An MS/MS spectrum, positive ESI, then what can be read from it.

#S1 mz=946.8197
strong (>30%): 601.5168 [C39H69O4+] 625.5172 [C41H69O4+] 647.5015 [C43H67O4+] 929.7551
medium (5-30%): 203.1800 [C15H23+] 269.2282 287.2377 [C20H31O+] 311.2378 [C22H31O+] 337.2738 [C21H37O3+] 339.2904 [C21H39O3+] 599.5017 [C39H67O4+] 623.5013 [C41H67O4+] 627.5333 [C41H71O4+] 649.5173 [C43H69O4+] 673.5179
weak (<5%): 133.1017 171.1182 201.1641 263.2388 265.2529 293.2274 313.2688 361.2743 573.4648 603.5323 651.5350 911.7463 943.7551
Interpretation: Ion formula probably C62H108NO5+. This ion alone may not settle the call. Estimated probability 0.54. Elutes at 10.1 min.

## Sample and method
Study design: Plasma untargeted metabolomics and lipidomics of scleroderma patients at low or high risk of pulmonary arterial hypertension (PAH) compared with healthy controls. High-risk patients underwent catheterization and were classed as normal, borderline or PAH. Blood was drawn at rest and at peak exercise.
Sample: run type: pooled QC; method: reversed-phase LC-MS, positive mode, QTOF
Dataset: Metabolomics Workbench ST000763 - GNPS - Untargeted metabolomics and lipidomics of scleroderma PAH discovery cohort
